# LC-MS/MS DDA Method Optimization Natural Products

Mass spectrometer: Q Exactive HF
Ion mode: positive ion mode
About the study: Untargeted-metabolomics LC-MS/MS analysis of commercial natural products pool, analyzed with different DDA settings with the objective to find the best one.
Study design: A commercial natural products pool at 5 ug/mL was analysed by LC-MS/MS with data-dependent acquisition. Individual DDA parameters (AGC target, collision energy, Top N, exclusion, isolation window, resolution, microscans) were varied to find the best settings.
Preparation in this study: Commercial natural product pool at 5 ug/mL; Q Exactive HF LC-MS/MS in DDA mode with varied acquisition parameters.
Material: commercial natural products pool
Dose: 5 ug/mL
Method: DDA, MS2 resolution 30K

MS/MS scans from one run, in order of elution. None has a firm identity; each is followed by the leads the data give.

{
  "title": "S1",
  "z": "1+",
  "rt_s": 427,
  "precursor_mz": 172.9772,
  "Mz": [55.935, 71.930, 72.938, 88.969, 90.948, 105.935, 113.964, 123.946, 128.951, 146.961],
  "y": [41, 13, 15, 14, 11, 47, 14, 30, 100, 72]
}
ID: Likely inorganic or metal-containing ion. Estimated probability 0.80.

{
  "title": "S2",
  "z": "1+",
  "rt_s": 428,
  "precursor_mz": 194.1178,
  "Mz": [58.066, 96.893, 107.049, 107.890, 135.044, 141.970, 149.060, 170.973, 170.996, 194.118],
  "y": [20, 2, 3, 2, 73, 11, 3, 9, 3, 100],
  "assignment": ["C3H8N+", "", "C7H7O+ loss of C4H9NO", "", "C8H7O2+ loss of C3H9N", "", "C9H9O2+ loss of C2H7N", "", "", "C11H16NO2+ (precursor)"]
}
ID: [M]+ of C11H16NO2; best candidate, uncertain: (4-carboxyphenyl)methyl-trimethylazanium, C[N+](C)(C)Cc1ccc(C(=O)O)cc1. Estimated probability 0.56.
Chance of each structure for C11H16NO2 [M]+: (4-carboxyphenyl)methyl-trimethylazanium, C[N+](C)(C)Cc1ccc(C(=O)O)cc1 (56%); (3-carboxyphenyl)methyl-trimethylazanium, C[N+](C)(C)Cc1cccc(C(=O)O)c1 (6%); not listed (38%)

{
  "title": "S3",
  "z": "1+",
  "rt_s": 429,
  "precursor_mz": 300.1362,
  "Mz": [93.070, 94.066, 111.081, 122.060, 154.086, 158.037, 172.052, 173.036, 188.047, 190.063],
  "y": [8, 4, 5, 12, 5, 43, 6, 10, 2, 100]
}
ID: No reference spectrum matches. Tentative formulas, best first: C14H23NO4P+, score 0.52; C15H23ClNO3+, score 0.13. The first would be C14H22NO4P as [M+H]+. Under C14H23NO4P+: fragments: 190.063 C7H13NO3P+, 173.036 C7H10O3P+, 122.060 C7H8NO+, 111.081 C7H11O+, 94.066 C6H8N+, 93.070 C7H9+.

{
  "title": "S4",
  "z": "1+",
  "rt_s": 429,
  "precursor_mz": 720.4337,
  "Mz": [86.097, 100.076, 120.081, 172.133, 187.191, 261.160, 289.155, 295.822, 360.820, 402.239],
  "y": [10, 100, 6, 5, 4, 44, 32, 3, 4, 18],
  "assignment": ["C5H12N+", "C5H10NO+", "C8H10N+", "C9H18NO2+", "", "C15H21N2O2+", "C16H21N2O3+", "", "", "C22H32N3O4+"]
}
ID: [M+H]+ of C40H57N5O7; probably Carfilzomib, CC(C)CC(NC(=O)C(CCc1ccccc1)NC(=O)CN1CCOCC1)C(=O)NC(Cc1ccccc1)C(=O)NC(CC(C)C)C(=O)C1(C)CO1 or a near isomer. Likely class: Polypeptides. Estimated probability 0.80.
Chance of each structure for C40H57N5O7 [M+H]+: Carfilzomib, CC(C)CC(NC(=O)C(CCc1ccccc1)NC(=O)CN1CCOCC1)C(=O)NC(Cc1ccccc1)C(=O)NC(CC(C)C)C(=O)C1(C)CO1 (80%); not listed (20%)

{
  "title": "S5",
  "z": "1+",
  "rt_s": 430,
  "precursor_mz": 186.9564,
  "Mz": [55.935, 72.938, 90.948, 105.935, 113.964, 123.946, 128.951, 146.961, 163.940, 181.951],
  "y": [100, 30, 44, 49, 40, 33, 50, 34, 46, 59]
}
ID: Likely inorganic or metal-containing ion. Estimated probability 0.80.

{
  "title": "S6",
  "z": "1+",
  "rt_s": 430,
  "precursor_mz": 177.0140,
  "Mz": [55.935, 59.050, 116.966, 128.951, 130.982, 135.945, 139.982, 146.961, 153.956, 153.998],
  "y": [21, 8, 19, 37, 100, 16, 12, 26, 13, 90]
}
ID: Likely inorganic or metal-containing ion. Estimated probability 0.80.

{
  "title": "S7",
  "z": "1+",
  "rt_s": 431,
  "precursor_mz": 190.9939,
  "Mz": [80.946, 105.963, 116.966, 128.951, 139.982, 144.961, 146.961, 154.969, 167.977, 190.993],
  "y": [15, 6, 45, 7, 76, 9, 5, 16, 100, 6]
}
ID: Likely inorganic or metal-containing ion. Estimated probability 0.80.

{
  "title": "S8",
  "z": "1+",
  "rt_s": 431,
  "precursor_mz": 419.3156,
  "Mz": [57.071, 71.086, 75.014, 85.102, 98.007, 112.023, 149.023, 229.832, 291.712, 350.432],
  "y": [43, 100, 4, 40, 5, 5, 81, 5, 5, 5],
  "assignment": ["C4H9+", "C5H11+", "", "C6H13+", "", "", "C8H5O3+", "", "", ""]
}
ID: Ion C26H43O4+, likely [M+H]+ of C26H42O4; structure open. Likely class: Benzene and substituted derivatives. Estimated probability 0.97.
Chance of each structure for C26H42O4 [M+H]+: Diisononyl phthalate, CC(C)CCCCCCOC(=O)c1ccccc1C(=O)OCCCCCCC(C)C (30%); Bis(3,5,5-trimethylhexyl) phthalate, CC(CCOC(=O)c1ccccc1C(=O)OCCC(C)CC(C)(C)C)CC(C)(C)C (5%); bis(2,4-dimethylheptyl) benzene-1,2-dicarboxylate, CCCC(C)CC(C)COC(=O)c1ccccc1C(=O)OCC(C)CC(C)CCC (3%); not listed (62%)

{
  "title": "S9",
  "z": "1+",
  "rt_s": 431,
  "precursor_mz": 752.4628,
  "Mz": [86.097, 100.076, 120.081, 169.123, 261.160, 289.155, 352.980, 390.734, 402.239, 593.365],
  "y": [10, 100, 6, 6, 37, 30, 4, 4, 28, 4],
  "assignment": ["C5H12N+", "C5H10NO+", "C8H10N+", "C10H17O2+", "C15H21N2O2+", "C16H21N2O3+", "", "", "C22H32N3O4+", ""]
}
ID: Tentative composition C41H62N5O8+. A better scan would help confirm this. Estimated probability 0.69.

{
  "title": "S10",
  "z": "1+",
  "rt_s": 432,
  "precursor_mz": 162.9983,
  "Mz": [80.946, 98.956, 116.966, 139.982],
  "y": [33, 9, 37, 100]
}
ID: Likely inorganic or metal-containing ion. Estimated probability 0.80.

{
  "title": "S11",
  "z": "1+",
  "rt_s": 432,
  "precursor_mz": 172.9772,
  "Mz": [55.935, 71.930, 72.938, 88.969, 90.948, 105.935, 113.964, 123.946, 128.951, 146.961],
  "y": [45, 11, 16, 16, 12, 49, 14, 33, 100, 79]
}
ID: Likely inorganic or metal-containing ion. Estimated probability 0.80.

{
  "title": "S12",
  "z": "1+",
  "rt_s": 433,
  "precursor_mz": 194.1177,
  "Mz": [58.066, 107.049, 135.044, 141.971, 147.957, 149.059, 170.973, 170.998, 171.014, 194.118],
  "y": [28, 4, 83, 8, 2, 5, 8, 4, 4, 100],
  "assignment": ["C3H8N+", "C7H7O+ loss of C4H9NO", "C8H7O2+ loss of C3H9N", "", "", "C9H9O2+ loss of C2H7N", "", "", "", "C11H16NO2+ (precursor)"]
}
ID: [M]+ of C11H16NO2; best candidate, uncertain: (4-carboxyphenyl)methyl-trimethylazanium, C[N+](C)(C)Cc1ccc(C(=O)O)cc1. Estimated probability 0.55.
Chance of each structure for C11H16NO2 [M]+: (4-carboxyphenyl)methyl-trimethylazanium, C[N+](C)(C)Cc1ccc(C(=O)O)cc1 (55%); (3-carboxyphenyl)methyl-trimethylazanium, C[N+](C)(C)Cc1cccc(C(=O)O)c1 (6%); not listed (39%)

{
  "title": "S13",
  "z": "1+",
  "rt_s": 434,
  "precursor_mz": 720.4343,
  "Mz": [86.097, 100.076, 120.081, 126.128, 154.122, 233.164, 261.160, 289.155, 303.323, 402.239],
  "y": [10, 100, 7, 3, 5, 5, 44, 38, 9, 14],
  "assignment": ["C5H12N+", "C5H10NO+", "C8H10N+", "", "C9H16NO+", "C14H21N2O+", "C15H21N2O2+", "C16H21N2O3+", "", "C22H32N3O4+"]
}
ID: [M+H]+ of C40H57N5O7; probably Carfilzomib, CC(C)CC(NC(=O)C(CCc1ccccc1)NC(=O)CN1CCOCC1)C(=O)NC(Cc1ccccc1)C(=O)NC(CC(C)C)C(=O)C1(C)CO1 or a near isomer. Likely class: Polypeptides. Estimated probability 0.80.
Chance of each structure for C40H57N5O7 [M+H]+: Carfilzomib, CC(C)CC(NC(=O)C(CCc1ccccc1)NC(=O)CN1CCOCC1)C(=O)NC(Cc1ccccc1)C(=O)NC(CC(C)C)C(=O)C1(C)CO1 (80%); not listed (20%)

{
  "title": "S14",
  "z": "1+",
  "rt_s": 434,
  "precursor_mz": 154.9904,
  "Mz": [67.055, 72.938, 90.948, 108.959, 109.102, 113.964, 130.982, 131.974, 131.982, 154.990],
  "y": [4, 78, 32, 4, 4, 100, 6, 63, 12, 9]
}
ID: Likely inorganic or metal-containing ion. Estimated probability 0.80.

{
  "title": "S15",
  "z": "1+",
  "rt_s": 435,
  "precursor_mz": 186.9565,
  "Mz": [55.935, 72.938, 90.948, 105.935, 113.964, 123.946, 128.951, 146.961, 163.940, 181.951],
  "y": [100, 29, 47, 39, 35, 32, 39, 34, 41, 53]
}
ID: Likely inorganic or metal-containing ion. Estimated probability 0.80.

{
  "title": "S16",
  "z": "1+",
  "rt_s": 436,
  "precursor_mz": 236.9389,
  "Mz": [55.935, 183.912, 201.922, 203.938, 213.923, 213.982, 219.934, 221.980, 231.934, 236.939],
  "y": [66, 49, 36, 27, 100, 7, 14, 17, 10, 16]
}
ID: Likely inorganic or metal-containing ion. Estimated probability 0.80.

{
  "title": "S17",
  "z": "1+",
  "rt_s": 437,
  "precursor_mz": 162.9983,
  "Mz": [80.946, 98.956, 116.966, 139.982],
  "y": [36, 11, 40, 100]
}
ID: Likely inorganic or metal-containing ion. Estimated probability 0.80.

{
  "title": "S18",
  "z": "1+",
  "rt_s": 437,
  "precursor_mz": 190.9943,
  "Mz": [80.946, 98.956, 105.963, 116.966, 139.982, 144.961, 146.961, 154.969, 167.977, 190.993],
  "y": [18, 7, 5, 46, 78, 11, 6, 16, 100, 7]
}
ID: Likely inorganic or metal-containing ion. Estimated probability 0.80.

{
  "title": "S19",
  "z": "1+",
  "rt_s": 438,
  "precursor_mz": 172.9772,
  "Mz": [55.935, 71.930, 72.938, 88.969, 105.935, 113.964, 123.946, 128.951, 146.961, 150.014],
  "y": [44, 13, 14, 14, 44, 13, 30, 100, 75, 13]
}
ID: Likely inorganic or metal-containing ion. Estimated probability 0.80.

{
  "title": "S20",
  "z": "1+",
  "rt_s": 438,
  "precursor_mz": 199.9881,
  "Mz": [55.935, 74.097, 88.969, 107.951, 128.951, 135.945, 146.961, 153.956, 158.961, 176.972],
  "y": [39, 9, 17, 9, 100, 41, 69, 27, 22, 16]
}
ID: Likely inorganic or metal-containing ion. Estimated probability 0.80.

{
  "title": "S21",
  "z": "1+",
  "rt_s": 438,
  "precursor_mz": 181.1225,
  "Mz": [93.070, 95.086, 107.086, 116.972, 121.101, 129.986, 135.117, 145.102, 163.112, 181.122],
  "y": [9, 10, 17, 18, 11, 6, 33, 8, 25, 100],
  "assignment": ["C7H9+ loss of C4H8O2", "C7H11+ loss of C4H6O2", "C8H11+ loss of C3H6O2", "", "C9H13+ loss of C2H4O2", "", "C10H15+ loss of CH2O2", "C11H13+ loss of 2 H2O", "C11H15O+ loss of H2O", "C11H17O2+ (precursor)"]
}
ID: [M+H]+ of C11H16O2, probably Dihydroactinidiolide, CC1(C)CCCC2(C)OC(=O)C=C12. Likely class: Benzofurans. Estimated probability 0.84.
Chance of each structure for C11H16O2 [M+H]+: Dihydroactinidiolide, CC1(C)CCCC2(C)OC(=O)C=C12 (84%); not listed (16%)

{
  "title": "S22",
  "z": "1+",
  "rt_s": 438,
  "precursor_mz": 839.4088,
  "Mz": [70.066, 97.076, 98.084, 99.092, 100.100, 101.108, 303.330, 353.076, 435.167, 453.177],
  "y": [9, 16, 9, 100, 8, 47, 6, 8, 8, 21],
  "assignment": ["C4H8N+", "C5H9N2+", "", "C5H11N2+", "", "C5H13N2+", "", "C18H13N2O6+", "", ""]
}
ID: Tentatively COC1C=COC2(C)Oc3c(C)c(O)c4c(O)c(c(C=NN5CCN(C)CC5)c(O)c4c3C2=O)NC(=O)C(C)=CC=CC(CO)C(O)C(C)C(O)C(C)C(OC(C)=O)C1C or a related isomer (C43H58N4O13, [M+H]+). Likely class: Naphthofurans. Estimated probability 0.52.
Chance of each structure for C43H58N4O13 [M+H]+: COC1C=COC2(C)Oc3c(C)c(O)c4c(O)c(c(C=NN5CCN(C)CC5)c(O)c4c3C2=O)NC(=O)C(C)=CC=CC(C)(O)C(O)C(C)C(O)C(C)C(OC(C)=O)C1C (9%); COC1C=COC2(C)Oc3c(C)c(O)c4c(O)c(c(C=NN5CCN(C)CC5)c(O)c4c3C2=O)NC(=O)C2(C)OC2C=CC(C)C(O)C(C)C(O)C(C)C(OC(C)=O)C1C (7%); COC1C=COC2(C)Oc3c(C)c(O)c4c(O)c(c(C=NN5CCN(C)CC5)c(O)c4c3C2=O)NC(=O)C(C)=CC2OC2C(C)C(O)C(C)C(O)C(C)C(OC(C)=O)C1C (6%); COC1C=COC2(C)Oc3c(C)c(O)c4c(O)c(c(C=NN5CCN(C)CC5)c(O)c4c3C2=O)NC(=O)C(C)=CC=CC(CO)C(O)C(C)C(O)C(C)C(OC(C)=O)C1C (5%); COC1C=COC2(C)Oc3c(C)c(O)c4c(O)c(c(C=NN5CCN(C)CC5)c(O)c4c3C2=O)NC(=O)C(C)=CC=CC(C)C(O)C(C)C(O)C(C)C(OC(C)=O)C1(C)O (5%); not listed (68%)

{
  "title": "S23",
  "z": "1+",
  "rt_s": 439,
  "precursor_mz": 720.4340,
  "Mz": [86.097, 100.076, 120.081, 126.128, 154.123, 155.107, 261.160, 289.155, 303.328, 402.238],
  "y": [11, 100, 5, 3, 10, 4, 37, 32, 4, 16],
  "assignment": ["C5H12N+", "C5H10NO+", "C8H10N+", "", "C9H16NO+", "", "C15H21N2O2+", "C16H21N2O3+", "", "C22H32N3O4+"]
}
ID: [M+H]+ of C40H57N5O7; probably Carfilzomib, CC(C)CC(NC(=O)C(CCc1ccccc1)NC(=O)CN1CCOCC1)C(=O)NC(Cc1ccccc1)C(=O)NC(CC(C)C)C(=O)C1(C)CO1 or a near isomer. Likely class: Polypeptides. Estimated probability 0.80.
Chance of each structure for C40H57N5O7 [M+H]+: Carfilzomib, CC(C)CC(NC(=O)C(CCc1ccccc1)NC(=O)CN1CCOCC1)C(=O)NC(Cc1ccccc1)C(=O)NC(CC(C)C)C(=O)C1(C)CO1 (80%); not listed (20%)

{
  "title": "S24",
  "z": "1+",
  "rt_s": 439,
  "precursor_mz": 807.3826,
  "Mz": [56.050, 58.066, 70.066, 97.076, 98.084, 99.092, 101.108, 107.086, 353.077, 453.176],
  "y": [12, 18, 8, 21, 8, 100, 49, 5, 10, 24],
  "assignment": ["C3H6N+", "C3H8N+", "C4H8N+", "C5H9N2+", "", "C5H11N2+", "C5H13N2+", "C8H11+", "C18H13N2O6+", ""]
}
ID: Tentatively COC1C=COC2(C)Oc3c4c(O)c5c(O)c(c(C=NN6CCN(C)CC6)c(O)c5c3C2=O)NC(=O)C(C)=CC=CC(C)C(O)C(C)C(O)C(C)C(OC(C)=O)C41C or a related isomer (C42H54N4O12, [M+H]+). Likely class: Naphthofurans. Estimated probability 0.51.
Chance of each structure for C42H54N4O12 [M+H]+: CC(=O)OC1C(C)C(O)C=COC2(C)Oc3c(C)c(O)c4c(c3C2=O)C(=O)C(C=NN2CCN(C)CC2)=C(NC(=O)C(C)=CC=CC(C)C(O)C(C)C(O)C1C)C4=O (in silico) (9%); COC1C=COC2(C)Oc3c4c(O)c5c(O)c(c(C=NN6CCN(C)CC6)c(O)c5c3C2=O)NC(=O)C(C)=CC=CC(C)C(O)C(C)C(O)C(C)C(OC(C)=O)C41C (6%); COC1C=COC2(C)Oc3c(C)c(O)c4c(c3C2=O)C(=O)c2c(NN3CCN(C)CC3)c(c(=O)[nH]c2=C4O)=CC=CC(C)C(O)C(C)C(O)C(C)C(OC(C)=O)C1C (4%); not listed (81%)

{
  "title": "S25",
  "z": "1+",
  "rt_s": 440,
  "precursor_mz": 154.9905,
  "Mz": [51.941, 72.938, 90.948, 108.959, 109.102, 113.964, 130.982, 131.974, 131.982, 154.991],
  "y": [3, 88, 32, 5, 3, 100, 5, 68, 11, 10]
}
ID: Likely inorganic or metal-containing ion. Estimated probability 0.80.

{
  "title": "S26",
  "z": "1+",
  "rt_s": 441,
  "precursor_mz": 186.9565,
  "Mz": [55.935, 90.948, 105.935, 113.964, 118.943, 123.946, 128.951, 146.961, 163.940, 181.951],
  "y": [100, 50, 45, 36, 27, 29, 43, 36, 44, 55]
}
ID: Likely inorganic or metal-containing ion. Estimated probability 0.80.

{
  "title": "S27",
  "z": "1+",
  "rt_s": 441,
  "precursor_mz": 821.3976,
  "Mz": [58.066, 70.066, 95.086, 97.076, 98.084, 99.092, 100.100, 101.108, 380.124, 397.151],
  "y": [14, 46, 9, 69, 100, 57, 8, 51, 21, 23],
  "assignment": ["C3H8N+", "C4H8N+", "C7H11+", "C5H9N2+", "", "C5H11N2+", "", "C5H13N2+", "C20H18N3O5+", ""]
}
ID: [M+H]+ of C43H56N4O12; best candidate, uncertain: COC1C=COC2(C)Oc3c(C)c(O)c4c(c3C2=O)C(=O)C(C=NN2CCN(C)CC2)=C(NC(=O)C(C)=CC=CC(C)C(O)C(C)C(O)C(C)C(OC(C)=O)C1C)C4=O. Estimated probability 0.63.
Chance of each structure for C43H56N4O12 [M+H]+: COC1C=COC2(C)Oc3c(C)c(O)c4c(c3C2=O)C(=O)C(C=NN2CCN(C)CC2)=C(NC(=O)C(C)=CC=CC(C)C(O)C(C)C(O)C(C)C(OC(C)=O)C1C)C4=O (63%); not listed (37%)

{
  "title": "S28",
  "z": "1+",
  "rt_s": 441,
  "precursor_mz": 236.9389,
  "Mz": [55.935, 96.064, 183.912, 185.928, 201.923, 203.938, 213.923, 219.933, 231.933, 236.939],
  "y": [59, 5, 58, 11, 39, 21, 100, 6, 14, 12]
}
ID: Likely inorganic or metal-containing ion. Estimated probability 0.80.

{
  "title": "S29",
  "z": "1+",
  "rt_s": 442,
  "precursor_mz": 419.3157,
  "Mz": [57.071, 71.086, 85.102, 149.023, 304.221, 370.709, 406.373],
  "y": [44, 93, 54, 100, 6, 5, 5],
  "assignment": ["C4H9+", "C5H11+", "C6H13+", "C8H5O3+", "", "", ""]
}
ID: Ion C26H43O4+, likely [M+H]+ of C26H42O4; structure open. Likely class: Benzene and substituted derivatives. Estimated probability 0.98.
Chance of each structure for C26H42O4 [M+H]+: Diisononyl phthalate, CC(C)CCCCCCOC(=O)c1ccccc1C(=O)OCCCCCCC(C)C (30%); Bis(3,5,5-trimethylhexyl) phthalate, CC(CCOC(=O)c1ccccc1C(=O)OCCC(C)CC(C)(C)C)CC(C)(C)C (5%); bis(2,4-dimethylheptyl) benzene-1,2-dicarboxylate, CCCC(C)CC(C)COC(=O)c1ccccc1C(=O)OCC(C)CC(C)CCC (3%); not listed (62%)

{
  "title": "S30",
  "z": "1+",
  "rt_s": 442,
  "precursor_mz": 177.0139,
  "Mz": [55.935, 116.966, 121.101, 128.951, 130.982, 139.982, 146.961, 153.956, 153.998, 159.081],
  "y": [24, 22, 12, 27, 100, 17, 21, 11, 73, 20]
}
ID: Likely inorganic or metal-containing ion. Estimated probability 0.80.

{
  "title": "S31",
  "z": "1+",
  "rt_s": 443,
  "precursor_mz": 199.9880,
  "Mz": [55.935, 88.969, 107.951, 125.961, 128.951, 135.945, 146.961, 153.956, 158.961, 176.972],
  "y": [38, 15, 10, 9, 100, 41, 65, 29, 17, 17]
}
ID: Likely inorganic or metal-containing ion. Estimated probability 0.80.

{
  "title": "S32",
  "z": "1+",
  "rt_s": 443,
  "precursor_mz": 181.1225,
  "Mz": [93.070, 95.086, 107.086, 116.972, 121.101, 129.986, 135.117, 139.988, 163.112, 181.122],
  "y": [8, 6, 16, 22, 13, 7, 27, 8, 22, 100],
  "assignment": ["C7H9+ loss of C4H8O2", "C7H11+ loss of C4H6O2", "C8H11+ loss of C3H6O2", "", "C9H13+ loss of C2H4O2", "", "C10H15+ loss of CH2O2", "", "C11H15O+ loss of H2O", "C11H17O2+ (precursor)"]
}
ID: [M+H]+ of C11H16O2, probably Dihydroactinidiolide, CC1(C)CCCC2(C)OC(=O)C=C12. Likely class: Benzofurans. Estimated probability 0.83.
Chance of each structure for C11H16O2 [M+H]+: Dihydroactinidiolide, CC1(C)CCCC2(C)OC(=O)C=C12 (83%); not listed (17%)

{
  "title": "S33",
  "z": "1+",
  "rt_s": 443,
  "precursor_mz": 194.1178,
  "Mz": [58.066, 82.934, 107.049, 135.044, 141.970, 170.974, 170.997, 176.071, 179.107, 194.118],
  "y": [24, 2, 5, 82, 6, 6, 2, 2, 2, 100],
  "assignment": ["C3H8N+", "", "C7H7O+ loss of C4H9NO", "C8H7O2+ loss of C3H9N", "", "", "", "", "", "C11H16NO2+ (precursor)"]
}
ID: [M]+ of C11H16NO2; best candidate, uncertain: (4-carboxyphenyl)methyl-trimethylazanium, C[N+](C)(C)Cc1ccc(C(=O)O)cc1. Estimated probability 0.56.
Chance of each structure for C11H16NO2 [M]+: (4-carboxyphenyl)methyl-trimethylazanium, C[N+](C)(C)Cc1ccc(C(=O)O)cc1 (56%); (3-carboxyphenyl)methyl-trimethylazanium, C[N+](C)(C)Cc1cccc(C(=O)O)c1 (6%); not listed (38%)

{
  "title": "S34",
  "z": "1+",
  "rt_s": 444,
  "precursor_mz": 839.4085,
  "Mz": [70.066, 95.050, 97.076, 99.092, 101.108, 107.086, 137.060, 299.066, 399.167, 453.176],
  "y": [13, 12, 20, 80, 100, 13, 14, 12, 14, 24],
  "assignment": ["C4H8N+", "C6H7O+", "C5H9N2+", "C5H11N2+", "C5H13N2+", "C8H11+", "C8H9O2+", "C15H11N2O5+", "C20H23N4O5+", ""]
}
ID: Tentatively COC1C=COC2(C)Oc3c(C)c(O)c4c(O)c(c(C=NN5CCN(C)CC5)c(O)c4c3C2=O)NC(=O)C(C)=CC=CC(CO)C(O)C(C)C(O)C(C)C(OC(C)=O)C1C or a related isomer (C43H58N4O13, [M+H]+). Estimated probability 0.52.
Chance of each structure for C43H58N4O13 [M+H]+: COC1C=COC2(C)Oc3c(C)c(O)c4c(O)c(c(C=NN5CCN(C)CC5)c(O)c4c3C2=O)NC(=O)C(C)=CC=CC(C)(O)C(O)C(C)C(O)C(C)C(OC(C)=O)C1C (9%); COC1C=COC2(C)Oc3c(C)c(O)c4c(O)c(c(C=NN5CCN(C)CC5)c(O)c4c3C2=O)NC(=O)C2(C)OC2C=CC(C)C(O)C(C)C(O)C(C)C(OC(C)=O)C1C (7%); COC1C=COC2(C)Oc3c(C)c(O)c4c(O)c(c(C=NN5CCN(C)CC5)c(O)c4c3C2=O)NC(=O)C(C)=CC2OC2C(C)C(O)C(C)C(O)C(C)C(OC(C)=O)C1C (6%); COC1C=COC2(C)Oc3c(C)c(O)c4c(O)c(c(C=NN5CCN(C)CC5)c(O)c4c3C2=O)NC(=O)C(C)=CC=CC(CO)C(O)C(C)C(O)C(C)C(OC(C)=O)C1C (5%); COC1C=COC2(C)Oc3c(C)c(O)c4c(O)c(c(C=NN5CCN(C)CC5)c(O)c4c3C2=O)NC(=O)C(C)=CC=CC(C)C(O)C(C)C(O)C(C)C(OC(C)=O)C1(C)O (5%); not listed (68%)
